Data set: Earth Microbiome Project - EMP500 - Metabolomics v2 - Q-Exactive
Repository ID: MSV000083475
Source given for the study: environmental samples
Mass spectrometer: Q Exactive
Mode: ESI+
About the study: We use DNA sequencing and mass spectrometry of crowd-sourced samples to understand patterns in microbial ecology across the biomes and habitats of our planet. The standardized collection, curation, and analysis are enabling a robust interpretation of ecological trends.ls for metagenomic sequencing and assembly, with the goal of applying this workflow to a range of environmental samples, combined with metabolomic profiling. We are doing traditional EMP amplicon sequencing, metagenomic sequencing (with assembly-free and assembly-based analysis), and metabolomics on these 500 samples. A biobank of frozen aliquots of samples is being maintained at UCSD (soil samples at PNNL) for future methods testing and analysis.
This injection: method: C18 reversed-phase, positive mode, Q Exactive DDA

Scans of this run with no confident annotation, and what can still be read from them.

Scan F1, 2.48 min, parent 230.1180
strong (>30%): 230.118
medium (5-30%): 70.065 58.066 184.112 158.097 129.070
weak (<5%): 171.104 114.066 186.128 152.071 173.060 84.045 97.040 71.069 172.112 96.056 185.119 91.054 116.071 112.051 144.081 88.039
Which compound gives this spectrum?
Tentative composition C14H16NO2+.
Peak assignments: 58.066 C3H8N+ | 70.065 C4H8N+ | 84.045 C4H6NO+ | 88.039 C3H6NO2+ | 91.054 C7H7+ | 116.071 C5H10NO2+ | 129.070 C10H9+ | 144.081 C10H10N+ (loss of C4H6O2) | 152.071 C8H10NO2+ (loss of C6H6) | 158.097 C11H12N+ (loss of C3H4O2) | 171.104 C12H13N+• | 172.112 C12H14N+ (loss of C2H2O2) | 173.060 C11H9O2+ (loss of C3H7N) | 184.112 C13H14N+ (loss of CH2O2) | 185.119 C13H15N+• | 186.128 C13H16N+ (loss of CO2) | 230.118 precursor

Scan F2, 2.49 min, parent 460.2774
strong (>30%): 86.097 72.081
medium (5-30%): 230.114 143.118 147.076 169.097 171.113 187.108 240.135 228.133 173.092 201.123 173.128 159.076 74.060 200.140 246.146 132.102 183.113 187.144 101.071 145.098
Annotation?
Likely formula C20H37N5O7 ([M+H]+, ion C20H38N5O7+). A better scan would help confirm this.
Peak assignments: 72.081 C4H10N+ | 74.060 C3H8NO+ | 86.097 C5H12N+ | 101.071 C4H9N2O+ | 132.102 C6H14NO2+ | 143.118 C7H15N2O+ | 145.098 C6H13N2O2+ | 147.076 C5H11N2O3+ | 159.076 C6H11N2O3+ | 169.097 C8H13N2O2+ | 171.113 C8H15N2O2+ | 173.092 C7H13N2O3+ | 173.128 C8H17N2O2+ | 183.113 C9H15N2O2+ | 187.108 C8H15N2O3+ | 187.144 C9H19N2O2+ | 201.123 C9H17N2O3+ | 228.133 C10H18N3O3+ | 230.114 C9H16N3O4+ | 240.135 C11H18N3O3+ | 246.146 C10H20N3O4+

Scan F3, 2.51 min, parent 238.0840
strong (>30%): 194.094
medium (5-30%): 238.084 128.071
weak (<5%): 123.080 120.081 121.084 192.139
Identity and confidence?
Likely formula C13H13NO2 ([M+Na]+, ion C13H13NNaO2+). This ion alone may not settle the call.
Peak assignments: 128.071 C6H10NO2+ | 194.094 C12H13NNa+ (loss of CO2) | 238.084 precursor

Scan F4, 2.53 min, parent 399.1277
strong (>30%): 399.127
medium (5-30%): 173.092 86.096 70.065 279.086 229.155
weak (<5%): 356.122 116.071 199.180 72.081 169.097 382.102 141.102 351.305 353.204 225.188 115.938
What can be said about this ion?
[M+Na]+ of C17H20N4O6; best candidate, uncertain: Riboflavin, Cc1cc2nc3c(=O)[nH]c(=O)nc-3n(CC(O)C(O)C(O)CO)c2cc1C. Likely class: Pteridines and derivatives. This ion alone may not settle the call.
Peak assignments: 70.065 C4H8N+ | 72.081 C4H10N+ | 86.096 C5H12N+ | 116.071 C5H10NO2+ | 141.102 C7H13N2O+ | 169.097 C8H13N2O2+ | 173.092 C7H13N2O3+ | 356.122 C16H19N3NaO5+ (loss of HNCO) | 382.102 C17H17N3NaO6+ (loss of NH3) | 399.127 precursor

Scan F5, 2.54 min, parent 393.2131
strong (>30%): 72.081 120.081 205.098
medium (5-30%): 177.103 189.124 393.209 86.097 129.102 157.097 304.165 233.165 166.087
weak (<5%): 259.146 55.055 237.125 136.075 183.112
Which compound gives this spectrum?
Likely formula C19H28N4O5 ([M+H]+, ion C19H29N4O5+).
Peak assignments: 55.055 C4H7+ | 72.081 C4H10N+ | 86.097 C5H12N+ | 120.081 C8H10N+ | 129.102 C6H13N2O+ | 157.097 C7H13N2O2+ | 166.087 C9H12NO2+ | 177.103 C10H13N2O+ | 189.124 C8H17N2O3+ | 205.098 C11H13N2O2+ | 233.165 C14H21N2O+ | 304.165 C16H22N3O3+ (loss of C3H7NO2) | 393.209 precursor

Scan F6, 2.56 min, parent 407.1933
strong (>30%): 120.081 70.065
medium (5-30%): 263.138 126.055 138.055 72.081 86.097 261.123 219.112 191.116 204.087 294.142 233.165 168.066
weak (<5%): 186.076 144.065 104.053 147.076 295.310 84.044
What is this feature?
Tentative composition C19H27N4O6+. A better scan would help confirm this.
Peak assignments: 70.065 C4H8N+ | 72.081 C4H10N+ | 86.097 C5H12N+ | 120.081 C8H10N+ | 126.055 C6H8NO2+ | 138.055 C7H8NO2+ | 168.066 C8H10NO3+ | 186.076 C8H12NO4+ | 204.087 C8H14NO5+ | 219.112 C12H15N2O2+ | 233.165 C14H21N2O+ | 261.123 C14H17N2O3+ | 263.138 C14H19N2O3+

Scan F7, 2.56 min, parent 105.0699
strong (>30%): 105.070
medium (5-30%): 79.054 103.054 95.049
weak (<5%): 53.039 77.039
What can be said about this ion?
Ion formula C8H9+; adduct and structure open.

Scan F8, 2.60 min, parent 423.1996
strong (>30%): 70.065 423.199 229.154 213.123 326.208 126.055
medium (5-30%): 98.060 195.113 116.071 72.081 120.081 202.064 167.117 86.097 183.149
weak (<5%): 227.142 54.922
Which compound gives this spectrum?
Tentative composition C18H32KN4O5+. This ion alone may not settle the call.
Peak assignments: 70.065 C4H8N+ | 72.081 C4H10N+ | 86.097 C5H12N+ | 98.060 C5H8NO+ | 116.071 C5H10NO2+ | 120.081 C8H10N+ | 126.055 C6H8NO2+ | 167.117 C9H15N2O+ | 183.149 C10H19N2O+ | 195.113 C10H15N2O2+ | 202.064 C15H8N+ | 213.123 C10H17N2O3+ | 227.142 C16H19O+ | 229.154 C11H21N2O3+ | 326.208 C16H28N3O4+ (loss of C2H4KNO) | 423.199 precursor

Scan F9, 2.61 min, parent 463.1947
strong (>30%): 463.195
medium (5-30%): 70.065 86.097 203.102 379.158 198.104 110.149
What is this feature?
Low-mass fragments fit 86.097 C5H12N+, 70.065 C4H8N+. No confident formula. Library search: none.

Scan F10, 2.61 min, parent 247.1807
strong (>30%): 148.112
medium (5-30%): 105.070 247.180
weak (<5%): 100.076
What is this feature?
Tentative composition C15H23N2O+.
Ranked candidates for C15H22N2O [M+H]+: 2-(2-phenylethylamino)-1-pyrrolidin-1-ylpropan-1-one, CC(NCCc1ccccc1)C(=O)N1CCCC1 (36%) | not listed (64%)
Peak assignments: 105.070 C8H9+ | 148.112 C10H14N+ (loss of C5H9NO) | 247.180 precursor

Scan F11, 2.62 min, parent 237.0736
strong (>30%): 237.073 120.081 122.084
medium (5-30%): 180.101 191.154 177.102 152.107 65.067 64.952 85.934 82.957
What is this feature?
No confident formula. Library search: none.

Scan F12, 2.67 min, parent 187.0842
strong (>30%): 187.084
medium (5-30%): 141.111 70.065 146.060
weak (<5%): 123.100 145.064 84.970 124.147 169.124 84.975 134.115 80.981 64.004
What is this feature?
Tentative composition C9H12N2NaO+. This ion alone may not settle the call.

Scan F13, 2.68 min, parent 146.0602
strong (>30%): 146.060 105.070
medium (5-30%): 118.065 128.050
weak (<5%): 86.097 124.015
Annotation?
Ion formula C9H8NO+; adduct and structure open.

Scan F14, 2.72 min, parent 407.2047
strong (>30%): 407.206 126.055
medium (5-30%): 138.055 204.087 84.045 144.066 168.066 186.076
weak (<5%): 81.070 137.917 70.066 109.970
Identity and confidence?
Low-mass fragments fit 168.066 C8H10NO3+, 144.066 C6H10NO3+, 138.055 C7H8NO2+, 126.055 C6H8NO2+, 84.045 C4H6NO+, 81.070 C6H9+, 70.066 C4H8N+. No confident formula. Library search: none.

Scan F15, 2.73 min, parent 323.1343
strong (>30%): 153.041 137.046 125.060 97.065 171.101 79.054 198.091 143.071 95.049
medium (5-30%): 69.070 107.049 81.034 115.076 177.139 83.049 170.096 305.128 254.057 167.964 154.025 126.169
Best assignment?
Neutral losses: C6H12O6 to 143.071. Low-mass fragments fit 171.101 C9H15O3+, 170.096 C12H12N+, 137.046 C5H5N4O+, 125.060 C7H9O2+, 115.076 C6H11O2+, 107.049 C7H7O+, 97.065 C6H9O+, 95.049 C6H7O+, 83.049 C5H7O+, 81.034 C5H5O+, 79.054 C6H7+, 69.070 C5H9+. No confident formula. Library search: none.

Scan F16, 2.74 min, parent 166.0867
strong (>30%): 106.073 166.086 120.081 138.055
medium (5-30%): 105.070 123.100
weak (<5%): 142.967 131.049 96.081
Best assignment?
Tentative composition C9H12NO2+.
Peak assignments: 105.070 C8H9+ (loss of CH3NO2) | 120.081 C8H10N+ (loss of CH2O2) | 138.055 C7H8NO2+ (loss of C2H4) | 166.086 precursor

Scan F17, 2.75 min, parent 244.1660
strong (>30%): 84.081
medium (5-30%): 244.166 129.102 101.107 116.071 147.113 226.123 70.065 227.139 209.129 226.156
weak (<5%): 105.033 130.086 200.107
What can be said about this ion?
Tentatively Lysylproline, NCCCCC(N)C(=O)N1CCCC1C(=O)O or a related isomer (C11H21N3O3, [M+H]+). Likely class: Carboxylic acids and derivatives.
Ranked candidates for C11H21N3O3 [M+H]+: Lysylproline, NCCCCC(N)C(=O)N1CCCC1C(=O)O (56%) | not listed (44%)
Peak assignments: 70.065 C4H8N+ | 84.081 C5H10N+ | 101.107 C5H13N2+ | 105.033 C7H5O+ | 116.071 C5H10NO2+ | 129.102 C6H13N2O+ | 147.113 C6H15N2O2+ (loss of C5H7NO) | 209.129 C11H17N2O2+ (loss of H2O + NH3) | 227.139 C11H19N2O3+ (loss of NH3) | 244.166 precursor

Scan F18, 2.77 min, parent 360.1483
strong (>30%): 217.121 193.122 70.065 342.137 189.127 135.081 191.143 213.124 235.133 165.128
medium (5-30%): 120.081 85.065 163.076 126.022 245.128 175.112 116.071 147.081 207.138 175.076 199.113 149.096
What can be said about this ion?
Ion formula C16H26NO6S+; adduct and structure open.
Peak assignments: 70.065 C4H8N+ | 85.065 C5H9O+ | 116.071 C5H10NO2+ | 120.081 C8H10N+ | 126.022 C2H8NO3S+ | 135.081 C9H11O+ | 147.081 C10H11O+ | 149.096 C10H13O+ | 163.076 C10H11O2+ | 165.128 C11H17O+ | 175.076 C11H11O2+ | 175.112 C12H15O+ | 189.127 C13H17O+ | 191.143 C13H19O+ | 193.122 C12H17O2+ | 199.113 C14H15O+ | 207.138 C13H19O2+ | 235.133 C14H19O3+ | 342.137 C16H24NO5S+ (loss of H2O)

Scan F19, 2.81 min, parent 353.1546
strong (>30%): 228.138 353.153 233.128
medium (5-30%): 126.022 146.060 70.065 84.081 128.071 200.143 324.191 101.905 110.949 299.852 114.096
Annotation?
Low-mass fragments fit 128.071 C6H10NO2+, 84.081 C5H10N+, 70.065 C4H8N+. No confident formula. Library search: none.

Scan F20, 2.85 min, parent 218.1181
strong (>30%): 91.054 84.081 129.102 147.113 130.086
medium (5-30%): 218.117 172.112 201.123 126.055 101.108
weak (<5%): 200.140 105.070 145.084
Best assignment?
Tentative composition C13H16NO2+.
Peak assignments: 84.081 C5H10N+ | 91.054 C7H7+ | 126.055 C6H8NO2+ (loss of C7H8) | 130.086 C6H12NO2+ (loss of C7H4) | 172.112 C12H14N+ (loss of CH2O2) | 218.117 precursor

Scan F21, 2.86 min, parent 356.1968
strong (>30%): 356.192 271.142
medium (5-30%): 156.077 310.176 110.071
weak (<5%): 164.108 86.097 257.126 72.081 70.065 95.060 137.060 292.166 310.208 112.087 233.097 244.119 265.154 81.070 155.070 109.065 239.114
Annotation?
Low-mass fragments fit 156.077 C6H10N3O2+, 137.060 C8H9O2+, 110.071 C5H8N3+, 95.060 C5H7N2+, 86.097 C5H12N+, 72.081 C4H10N+, 70.065 C4H8N+. No confident formula. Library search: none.

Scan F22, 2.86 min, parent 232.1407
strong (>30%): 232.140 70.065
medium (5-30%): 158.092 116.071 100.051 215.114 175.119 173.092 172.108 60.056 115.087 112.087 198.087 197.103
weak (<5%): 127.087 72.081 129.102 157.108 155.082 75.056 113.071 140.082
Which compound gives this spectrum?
Tentatively Gly-Arg, N=C(N)NCCCC(NC(=O)CN)C(=O)O or a related isomer (C8H17N5O3, [M+H]+). Likely class: Carboxylic acids and derivatives.
Ranked candidates for C8H17N5O3 [M+H]+: Gly-Arg, N=C(N)NCCCC(NC(=O)CN)C(=O)O (42%) | Arginylglycine, N=C(N)NCCCC(N)C(=O)NCC(=O)O (3%) | not listed (55%)
Peak assignments: 70.065 C4H8N+ | 72.081 C4H10N+ | 75.056 C2H7N2O+ | 100.051 C3H6N3O+ | 112.087 C5H10N3+ | 113.071 C5H9N2O+ | 115.087 C5H11N2O+ | 116.071 C5H10NO2+ | 127.087 C6H11N2O+ | 129.102 C6H13N2O+ | 140.082 C6H10N3O+ (loss of C2H8N2O2) | 155.082 C7H11N2O2+ (loss of CH7N3O) | 157.108 C6H13N4O+ (loss of C2H5NO2) | 158.092 C6H12N3O2+ (loss of C2H6N2O) | 172.108 C7H14N3O2+ (loss of CH4N2O) | 173.092 C7H13N2O3+ (loss of CH5N3) | 175.119 C6H15N4O2+ (loss of C2H3NO) | 197.103 C8H13N4O2+ (loss of H2O + NH3) | 215.114 C8H15N4O3+ (loss of NH3) | 232.140 precursor
